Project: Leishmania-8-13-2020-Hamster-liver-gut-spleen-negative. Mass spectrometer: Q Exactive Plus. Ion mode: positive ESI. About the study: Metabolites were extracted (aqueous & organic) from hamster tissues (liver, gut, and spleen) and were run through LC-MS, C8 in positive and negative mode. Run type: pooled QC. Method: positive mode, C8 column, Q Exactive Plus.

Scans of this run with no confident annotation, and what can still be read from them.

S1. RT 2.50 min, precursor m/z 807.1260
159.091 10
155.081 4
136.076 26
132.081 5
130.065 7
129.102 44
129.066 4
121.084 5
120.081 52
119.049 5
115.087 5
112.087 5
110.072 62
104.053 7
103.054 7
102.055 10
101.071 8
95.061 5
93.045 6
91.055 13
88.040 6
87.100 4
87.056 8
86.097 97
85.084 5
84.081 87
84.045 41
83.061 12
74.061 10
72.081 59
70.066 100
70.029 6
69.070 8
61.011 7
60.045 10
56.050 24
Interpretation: Fragments with one fitting formula: 159.091 C10H11N2+, 130.065 C9H8N+, 120.081 C8H10N+, 115.087 C5H11N2O+, 110.072 C5H8N3+, 103.054 C8H7+, 102.055 C4H8NO2+, 101.071 C4H9N2O+, 93.045 C5H5N2+, 91.055 C7H7+, 88.040 C3H6NO2+, 87.056 C3H7N2O+, 86.097 C5H12N+, 84.081 C5H10N+, 84.045 C4H6NO+, 83.061 C4H7N2+, 74.061 C3H8NO+, 72.081 C4H10N+, 70.066 C4H8N+, 70.029 C3H4NO+, 69.070 C5H9+, 60.045 C2H6NO+, 56.050 C3H6N+.

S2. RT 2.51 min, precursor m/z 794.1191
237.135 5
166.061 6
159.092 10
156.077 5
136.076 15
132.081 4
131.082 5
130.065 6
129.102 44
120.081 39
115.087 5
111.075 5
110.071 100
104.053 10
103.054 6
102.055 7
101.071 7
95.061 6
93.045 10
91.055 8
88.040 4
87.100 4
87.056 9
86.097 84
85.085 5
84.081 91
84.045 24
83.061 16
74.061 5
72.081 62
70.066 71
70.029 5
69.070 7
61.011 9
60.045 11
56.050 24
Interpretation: Fragments with one fitting formula: 159.092 C10H11N2+, 136.076 C8H10NO+, 130.065 C9H8N+, 120.081 C8H10N+, 110.071 C5H8N3+, 103.054 C8H7+, 102.055 C4H8NO2+, 101.071 C4H9N2O+, 95.061 C5H7N2+, 93.045 C5H5N2+, 91.055 C7H7+, 87.056 C3H7N2O+, 86.097 C5H12N+, 84.081 C5H10N+, 84.045 C4H6NO+, 83.061 C4H7N2+, 74.061 C3H8NO+, 72.081 C4H10N+, 70.066 C4H8N+, 69.070 C5H9+, 60.045 C2H6NO+, 56.050 C3H6N+.

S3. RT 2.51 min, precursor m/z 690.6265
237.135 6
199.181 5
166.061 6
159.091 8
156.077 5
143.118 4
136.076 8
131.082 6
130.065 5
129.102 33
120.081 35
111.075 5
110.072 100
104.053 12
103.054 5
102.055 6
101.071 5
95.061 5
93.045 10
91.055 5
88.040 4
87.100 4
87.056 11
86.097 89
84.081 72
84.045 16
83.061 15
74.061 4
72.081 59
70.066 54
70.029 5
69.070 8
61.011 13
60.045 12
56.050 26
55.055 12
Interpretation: Fragments with one fitting formula: 159.091 C10H11N2+, 156.077 C6H10N3O2+, 131.082 C5H11N2O2+, 120.081 C8H10N+, 110.072 C5H8N3+, 102.055 C4H8NO2+, 101.071 C4H9N2O+, 93.045 C5H5N2+, 91.055 C7H7+, 87.056 C3H7N2O+, 86.097 C5H12N+, 84.081 C5H10N+, 84.045 C4H6NO+, 83.061 C4H7N2+, 72.081 C4H10N+, 70.066 C4H8N+, 69.070 C5H9+, 60.045 C2H6NO+, 56.050 C3H6N+, 55.055 C4H7+.

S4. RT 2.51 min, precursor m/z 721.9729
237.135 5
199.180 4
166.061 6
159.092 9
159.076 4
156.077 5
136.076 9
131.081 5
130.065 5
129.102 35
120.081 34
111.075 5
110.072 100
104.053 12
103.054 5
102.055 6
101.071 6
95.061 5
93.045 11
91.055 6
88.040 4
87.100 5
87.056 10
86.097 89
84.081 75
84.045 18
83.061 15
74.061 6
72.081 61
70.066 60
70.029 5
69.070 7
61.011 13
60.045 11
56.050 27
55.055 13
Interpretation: Fragments with one fitting formula: 159.092 C10H11N2+, 156.077 C6H10N3O2+, 131.081 C5H11N2O2+, 120.081 C8H10N+, 110.072 C5H8N3+, 103.054 C8H7+, 102.055 C4H8NO2+, 101.071 C4H9N2O+, 95.061 C5H7N2+, 93.045 C5H5N2+, 91.055 C7H7+, 87.056 C3H7N2O+, 86.097 C5H12N+, 84.081 C5H10N+, 84.045 C4H6NO+, 83.061 C4H7N2+, 74.061 C3H8NO+, 72.081 C4H10N+, 70.066 C4H8N+, 69.070 C5H9+, 60.045 C2H6NO+, 56.050 C3H6N+, 55.055 C4H7+.

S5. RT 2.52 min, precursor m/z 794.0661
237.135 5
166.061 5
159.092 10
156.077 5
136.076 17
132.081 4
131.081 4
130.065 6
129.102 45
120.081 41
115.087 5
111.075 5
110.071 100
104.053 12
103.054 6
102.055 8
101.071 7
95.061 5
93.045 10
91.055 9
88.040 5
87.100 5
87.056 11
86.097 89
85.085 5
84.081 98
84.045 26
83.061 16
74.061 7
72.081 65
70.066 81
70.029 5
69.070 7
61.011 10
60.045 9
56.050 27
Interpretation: Fragments with one fitting formula: 159.092 C10H11N2+, 130.065 C9H8N+, 120.081 C8H10N+, 115.087 C5H11N2O+, 110.071 C5H8N3+, 103.054 C8H7+, 102.055 C4H8NO2+, 101.071 C4H9N2O+, 95.061 C5H7N2+, 93.045 C5H5N2+, 91.055 C7H7+, 88.040 C3H6NO2+, 87.056 C3H7N2O+, 86.097 C5H12N+, 84.081 C5H10N+, 84.045 C4H6NO+, 83.061 C4H7N2+, 74.061 C3H8NO+, 72.081 C4H10N+, 70.066 C4H8N+, 70.029 C3H4NO+, 69.070 C5H9+, 60.045 C2H6NO+, 56.050 C3H6N+.

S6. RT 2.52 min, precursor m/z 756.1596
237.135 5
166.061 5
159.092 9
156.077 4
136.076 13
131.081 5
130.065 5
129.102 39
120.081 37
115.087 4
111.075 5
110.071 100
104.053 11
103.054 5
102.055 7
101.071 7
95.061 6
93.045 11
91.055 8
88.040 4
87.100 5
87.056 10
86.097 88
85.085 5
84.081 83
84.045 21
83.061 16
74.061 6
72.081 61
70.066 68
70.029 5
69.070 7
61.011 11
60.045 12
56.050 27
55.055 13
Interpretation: Fragments with one fitting formula: 159.092 C10H11N2+, 136.076 C8H10NO+, 131.081 C5H11N2O2+, 130.065 C9H8N+, 120.081 C8H10N+, 110.071 C5H8N3+, 103.054 C8H7+, 102.055 C4H8NO2+, 101.071 C4H9N2O+, 95.061 C5H7N2+, 93.045 C5H5N2+, 91.055 C7H7+, 87.056 C3H7N2O+, 86.097 C5H12N+, 84.081 C5H10N+, 84.045 C4H6NO+, 83.061 C4H7N2+, 74.061 C3H8NO+, 72.081 C4H10N+, 70.066 C4H8N+, 70.029 C3H4NO+, 69.070 C5H9+, 60.045 C2H6NO+, 56.050 C3H6N+, 55.055 C4H7+.

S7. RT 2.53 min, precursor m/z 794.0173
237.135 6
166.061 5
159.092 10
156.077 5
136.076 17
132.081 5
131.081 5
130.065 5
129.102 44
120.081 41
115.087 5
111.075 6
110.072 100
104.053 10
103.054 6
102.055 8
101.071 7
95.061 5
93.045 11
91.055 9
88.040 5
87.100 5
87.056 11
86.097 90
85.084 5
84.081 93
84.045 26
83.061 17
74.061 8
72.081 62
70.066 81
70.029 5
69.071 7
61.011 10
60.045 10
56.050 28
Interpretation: Fragments with one fitting formula: 159.092 C10H11N2+, 136.076 C8H10NO+, 130.065 C9H8N+, 120.081 C8H10N+, 110.072 C5H8N3+, 103.054 C8H7+, 102.055 C4H8NO2+, 101.071 C4H9N2O+, 95.061 C5H7N2+, 93.045 C5H5N2+, 91.055 C7H7+, 88.040 C3H6NO2+, 87.056 C3H7N2O+, 86.097 C5H12N+, 84.081 C5H10N+, 84.045 C4H6NO+, 83.061 C4H7N2+, 74.061 C3H8NO+, 72.081 C4H10N+, 70.066 C4H8N+, 70.029 C3H4NO+, 69.071 C5H9+, 60.045 C2H6NO+, 56.050 C3H6N+.

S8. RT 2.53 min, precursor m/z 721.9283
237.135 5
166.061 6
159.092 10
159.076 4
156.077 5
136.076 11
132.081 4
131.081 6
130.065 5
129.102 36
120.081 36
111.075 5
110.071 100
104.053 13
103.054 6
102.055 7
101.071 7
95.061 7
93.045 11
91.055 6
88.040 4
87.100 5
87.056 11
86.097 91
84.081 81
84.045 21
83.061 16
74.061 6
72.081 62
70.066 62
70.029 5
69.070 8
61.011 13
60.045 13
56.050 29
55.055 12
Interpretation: Fragments with one fitting formula: 159.092 C10H11N2+, 136.076 C8H10NO+, 131.081 C5H11N2O2+, 120.081 C8H10N+, 110.071 C5H8N3+, 103.054 C8H7+, 102.055 C4H8NO2+, 101.071 C4H9N2O+, 95.061 C5H7N2+, 93.045 C5H5N2+, 91.055 C7H7+, 87.056 C3H7N2O+, 86.097 C5H12N+, 84.081 C5H10N+, 84.045 C4H6NO+, 83.061 C4H7N2+, 74.061 C3H8NO+, 72.081 C4H10N+, 70.066 C4H8N+, 69.070 C5H9+, 60.045 C2H6NO+, 56.050 C3H6N+, 55.055 C4H7+.

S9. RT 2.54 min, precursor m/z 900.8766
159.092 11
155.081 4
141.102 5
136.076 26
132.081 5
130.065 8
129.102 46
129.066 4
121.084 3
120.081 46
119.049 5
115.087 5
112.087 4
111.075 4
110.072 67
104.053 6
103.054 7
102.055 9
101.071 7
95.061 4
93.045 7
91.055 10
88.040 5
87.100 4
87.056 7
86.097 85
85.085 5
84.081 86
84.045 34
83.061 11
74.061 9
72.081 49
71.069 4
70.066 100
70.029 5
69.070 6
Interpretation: Fragments with one fitting formula: 159.092 C10H11N2+, 136.076 C8H10NO+, 130.065 C9H8N+, 120.081 C8H10N+, 115.087 C5H11N2O+, 110.072 C5H8N3+, 103.054 C8H7+, 102.055 C4H8NO2+, 101.071 C4H9N2O+, 93.045 C5H5N2+, 91.055 C7H7+, 87.056 C3H7N2O+, 86.097 C5H12N+, 84.081 C5H10N+, 84.045 C4H6NO+, 83.061 C4H7N2+, 74.061 C3H8NO+, 72.081 C4H10N+, 70.066 C4H8N+, 69.070 C5H9+.

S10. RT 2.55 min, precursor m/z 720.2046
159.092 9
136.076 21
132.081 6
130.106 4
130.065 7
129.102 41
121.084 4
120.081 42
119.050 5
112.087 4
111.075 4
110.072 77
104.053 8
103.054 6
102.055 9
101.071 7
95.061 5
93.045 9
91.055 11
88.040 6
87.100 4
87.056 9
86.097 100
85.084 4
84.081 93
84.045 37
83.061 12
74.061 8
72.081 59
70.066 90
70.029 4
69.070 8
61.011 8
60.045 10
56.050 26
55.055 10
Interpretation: Fragments with one fitting formula: 159.092 C10H11N2+, 136.076 C8H10NO+, 132.081 C9H10N+, 130.065 C9H8N+, 120.081 C8H10N+, 110.072 C5H8N3+, 103.054 C8H7+, 102.055 C4H8NO2+, 101.071 C4H9N2O+, 93.045 C5H5N2+, 91.055 C7H7+, 88.040 C3H6NO2+, 87.056 C3H7N2O+, 86.097 C5H12N+, 84.081 C5H10N+, 84.045 C4H6NO+, 83.061 C4H7N2+, 74.061 C3H8NO+, 72.081 C4H10N+, 70.066 C4H8N+, 69.070 C5H9+, 60.045 C2H6NO+, 56.050 C3H6N+, 55.055 C4H7+.

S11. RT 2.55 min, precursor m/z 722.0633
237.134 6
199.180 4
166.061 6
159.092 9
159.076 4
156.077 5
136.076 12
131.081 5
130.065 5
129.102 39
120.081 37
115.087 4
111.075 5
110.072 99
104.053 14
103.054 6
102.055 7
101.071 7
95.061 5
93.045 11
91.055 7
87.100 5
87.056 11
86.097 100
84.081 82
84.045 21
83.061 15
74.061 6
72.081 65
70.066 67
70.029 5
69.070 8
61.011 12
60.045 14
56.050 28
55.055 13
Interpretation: Fragments with one fitting formula: 159.092 C10H11N2+, 156.077 C6H10N3O2+, 136.076 C8H10NO+, 131.081 C5H11N2O2+, 120.081 C8H10N+, 110.072 C5H8N3+, 103.054 C8H7+, 102.055 C4H8NO2+, 101.071 C4H9N2O+, 95.061 C5H7N2+, 93.045 C5H5N2+, 91.055 C7H7+, 87.056 C3H7N2O+, 86.097 C5H12N+, 84.081 C5H10N+, 84.045 C4H6NO+, 83.061 C4H7N2+, 74.061 C3H8NO+, 72.081 C4H10N+, 70.066 C4H8N+, 70.029 C3H4NO+, 69.070 C5H9+, 60.045 C2H6NO+, 56.050 C3H6N+, 55.055 C4H7+.

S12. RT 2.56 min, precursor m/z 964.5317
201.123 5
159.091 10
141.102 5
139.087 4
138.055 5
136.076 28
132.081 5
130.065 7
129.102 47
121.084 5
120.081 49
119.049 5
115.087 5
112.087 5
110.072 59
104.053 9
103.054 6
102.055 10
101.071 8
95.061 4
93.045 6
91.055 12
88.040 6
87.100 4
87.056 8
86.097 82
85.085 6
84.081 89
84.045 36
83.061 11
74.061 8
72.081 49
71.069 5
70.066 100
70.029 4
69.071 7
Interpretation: Fragments with one fitting formula: 159.091 C10H11N2+, 130.065 C9H8N+, 120.081 C8H10N+, 115.087 C5H11N2O+, 112.087 C5H10N3+, 110.072 C5H8N3+, 103.054 C8H7+, 102.055 C4H8NO2+, 101.071 C4H9N2O+, 93.045 C5H5N2+, 91.055 C7H7+, 88.040 C3H6NO2+, 87.056 C3H7N2O+, 86.097 C5H12N+, 84.081 C5H10N+, 84.045 C4H6NO+, 83.061 C4H7N2+, 74.061 C3H8NO+, 72.081 C4H10N+, 70.066 C4H8N+, 69.071 C5H9+.

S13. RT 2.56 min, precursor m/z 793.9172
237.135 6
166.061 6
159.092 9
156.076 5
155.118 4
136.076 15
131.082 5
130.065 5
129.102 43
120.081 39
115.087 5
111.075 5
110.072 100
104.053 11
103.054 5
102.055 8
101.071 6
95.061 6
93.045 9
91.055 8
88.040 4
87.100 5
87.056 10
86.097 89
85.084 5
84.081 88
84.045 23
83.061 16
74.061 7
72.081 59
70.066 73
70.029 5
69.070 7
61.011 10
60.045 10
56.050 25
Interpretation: Fragments with one fitting formula: 159.092 C10H11N2+, 136.076 C8H10NO+, 130.065 C9H8N+, 120.081 C8H10N+, 110.072 C5H8N3+, 102.055 C4H8NO2+, 101.071 C4H9N2O+, 95.061 C5H7N2+, 93.045 C5H5N2+, 91.055 C7H7+, 87.056 C3H7N2O+, 86.097 C5H12N+, 84.081 C5H10N+, 84.045 C4H6NO+, 83.061 C4H7N2+, 74.061 C3H8NO+, 72.081 C4H10N+, 70.066 C4H8N+, 69.070 C5H9+, 60.045 C2H6NO+, 56.050 C3H6N+.

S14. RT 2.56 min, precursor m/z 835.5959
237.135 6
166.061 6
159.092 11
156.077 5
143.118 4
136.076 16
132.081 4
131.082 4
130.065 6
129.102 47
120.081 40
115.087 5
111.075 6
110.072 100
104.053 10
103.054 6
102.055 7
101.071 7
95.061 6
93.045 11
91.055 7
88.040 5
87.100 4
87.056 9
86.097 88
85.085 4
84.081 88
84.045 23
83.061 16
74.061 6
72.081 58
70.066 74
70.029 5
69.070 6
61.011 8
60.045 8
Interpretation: Fragments with one fitting formula: 159.092 C10H11N2+, 136.076 C8H10NO+, 130.065 C9H8N+, 120.081 C8H10N+, 110.072 C5H8N3+, 103.054 C8H7+, 102.055 C4H8NO2+, 101.071 C4H9N2O+, 95.061 C5H7N2+, 93.045 C5H5N2+, 91.055 C7H7+, 87.056 C3H7N2O+, 86.097 C5H12N+, 84.081 C5H10N+, 84.045 C4H6NO+, 83.061 C4H7N2+, 74.061 C3H8NO+, 72.081 C4H10N+, 70.066 C4H8N+, 70.029 C3H4NO+, 69.070 C5H9+, 60.045 C2H6NO+.

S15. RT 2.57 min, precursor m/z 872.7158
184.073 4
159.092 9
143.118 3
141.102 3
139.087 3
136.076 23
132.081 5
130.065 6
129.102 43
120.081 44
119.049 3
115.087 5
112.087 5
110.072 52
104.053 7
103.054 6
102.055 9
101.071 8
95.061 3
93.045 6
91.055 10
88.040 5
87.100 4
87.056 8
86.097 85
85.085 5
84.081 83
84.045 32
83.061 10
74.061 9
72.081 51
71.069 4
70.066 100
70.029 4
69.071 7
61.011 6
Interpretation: Fragments with one fitting formula: 159.092 C10H11N2+, 130.065 C9H8N+, 120.081 C8H10N+, 115.087 C5H11N2O+, 110.072 C5H8N3+, 103.054 C8H7+, 102.055 C4H8NO2+, 101.071 C4H9N2O+, 93.045 C5H5N2+, 91.055 C7H7+, 87.056 C3H7N2O+, 86.097 C5H12N+, 84.081 C5H10N+, 84.045 C4H6NO+, 83.061 C4H7N2+, 74.061 C3H8NO+, 72.081 C4H10N+, 70.066 C4H8N+, 69.071 C5H9+.

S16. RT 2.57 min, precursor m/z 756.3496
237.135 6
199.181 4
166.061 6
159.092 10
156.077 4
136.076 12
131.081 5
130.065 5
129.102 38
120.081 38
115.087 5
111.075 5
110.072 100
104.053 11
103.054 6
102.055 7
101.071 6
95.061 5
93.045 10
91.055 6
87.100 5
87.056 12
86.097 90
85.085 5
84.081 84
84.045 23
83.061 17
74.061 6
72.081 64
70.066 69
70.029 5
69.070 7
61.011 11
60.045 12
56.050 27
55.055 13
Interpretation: Formula candidates: C43H54N3O5S2+ 0.14. Fragments with one fitting formula: 159.092 C10H11N2+, 136.076 C8H10NO+, 131.081 C5H11N2O2+, 120.081 C8H10N+, 110.072 C5H8N3+, 103.054 C8H7+, 102.055 C4H8NO2+, 101.071 C4H9N2O+, 95.061 C5H7N2+, 93.045 C5H5N2+, 91.055 C7H7+, 87.056 C3H7N2O+, 86.097 C5H12N+, 84.081 C5H10N+, 84.045 C4H6NO+, 83.061 C4H7N2+, 74.061 C3H8NO+, 72.081 C4H10N+, 70.066 C4H8N+, 69.070 C5H9+, 60.045 C2H6NO+, 56.050 C3H6N+, 55.055 C4H7+.
